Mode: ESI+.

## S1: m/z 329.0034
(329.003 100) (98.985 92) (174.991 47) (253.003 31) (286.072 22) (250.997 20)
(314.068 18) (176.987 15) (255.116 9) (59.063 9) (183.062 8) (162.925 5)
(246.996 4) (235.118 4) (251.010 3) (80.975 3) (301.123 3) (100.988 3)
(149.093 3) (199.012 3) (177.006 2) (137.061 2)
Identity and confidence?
No formula scored well. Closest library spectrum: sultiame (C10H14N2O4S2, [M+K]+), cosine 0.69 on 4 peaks; too weak to name it. Observed at 6 s.

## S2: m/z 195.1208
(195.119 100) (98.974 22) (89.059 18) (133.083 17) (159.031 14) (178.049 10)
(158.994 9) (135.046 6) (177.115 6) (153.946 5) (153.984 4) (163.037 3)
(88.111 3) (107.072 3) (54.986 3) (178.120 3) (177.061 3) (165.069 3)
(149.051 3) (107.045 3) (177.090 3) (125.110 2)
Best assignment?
Fragments with one fitting formula: 89.059 C4H9O2+, 88.111 C5H14N+. Often a marker: 89.059 (polyethylene glycol unit); isomers are possible. No formula scored well. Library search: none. Observed at 8 s.

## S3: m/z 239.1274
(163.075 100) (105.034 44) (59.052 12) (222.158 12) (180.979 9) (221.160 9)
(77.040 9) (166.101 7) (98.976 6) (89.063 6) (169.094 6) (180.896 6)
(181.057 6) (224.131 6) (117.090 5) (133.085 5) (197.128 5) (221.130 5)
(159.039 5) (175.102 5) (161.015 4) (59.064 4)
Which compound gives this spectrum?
Candidate ion formulas, none certain: C13H19O4+ (score 0.16, explains 34%). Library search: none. Observed at 9 s.

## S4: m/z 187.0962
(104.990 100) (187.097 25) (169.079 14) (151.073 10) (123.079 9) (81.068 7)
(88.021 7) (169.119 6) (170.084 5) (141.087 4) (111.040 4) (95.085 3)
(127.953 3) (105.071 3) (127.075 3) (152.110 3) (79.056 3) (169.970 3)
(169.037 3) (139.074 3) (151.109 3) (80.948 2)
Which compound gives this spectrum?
Tentative composition C9H15O4+. The call may need more than this one scan. Observed at 22 s.

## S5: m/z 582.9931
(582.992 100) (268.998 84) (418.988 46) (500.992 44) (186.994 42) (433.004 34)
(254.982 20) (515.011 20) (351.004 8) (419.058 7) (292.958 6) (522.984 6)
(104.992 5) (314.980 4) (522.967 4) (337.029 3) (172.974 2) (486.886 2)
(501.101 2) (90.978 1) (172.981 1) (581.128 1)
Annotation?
Candidate ion formulas, none certain: C22H16O15PS+ (score 0.08, explains 92%). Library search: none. Observed at 25 s.

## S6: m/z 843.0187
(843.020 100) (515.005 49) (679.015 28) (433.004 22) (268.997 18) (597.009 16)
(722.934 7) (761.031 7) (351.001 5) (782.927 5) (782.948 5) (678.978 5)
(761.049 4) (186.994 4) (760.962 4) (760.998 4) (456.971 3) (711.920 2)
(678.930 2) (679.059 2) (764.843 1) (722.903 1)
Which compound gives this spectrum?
Reads as salt cluster ion (C20H30O20Na11+). (p = 0.83). Observed at 26 s.

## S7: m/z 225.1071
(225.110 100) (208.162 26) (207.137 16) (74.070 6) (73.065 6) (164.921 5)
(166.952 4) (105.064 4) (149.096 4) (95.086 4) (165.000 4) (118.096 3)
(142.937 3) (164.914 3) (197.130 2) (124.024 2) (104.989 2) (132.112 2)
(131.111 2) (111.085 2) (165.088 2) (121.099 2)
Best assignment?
Fragments with one fitting formula: 149.096 C10H13O+, 95.086 C7H11+, 73.065 C4H9O+. No formula scored well. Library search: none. Observed at 27 s.

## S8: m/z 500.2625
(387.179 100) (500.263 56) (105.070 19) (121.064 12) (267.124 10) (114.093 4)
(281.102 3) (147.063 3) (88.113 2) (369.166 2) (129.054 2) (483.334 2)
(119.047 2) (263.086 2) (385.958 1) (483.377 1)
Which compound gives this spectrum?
Fragments with one fitting formula: 105.070 C8H9+. Candidate ion formulas, none certain: C26H39NNaO7+ (score 0.08, explains 81%). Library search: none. Observed at 31 s.

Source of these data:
Sample: method: positive mode QTOF; material: lipid standards; run type: standard
Title: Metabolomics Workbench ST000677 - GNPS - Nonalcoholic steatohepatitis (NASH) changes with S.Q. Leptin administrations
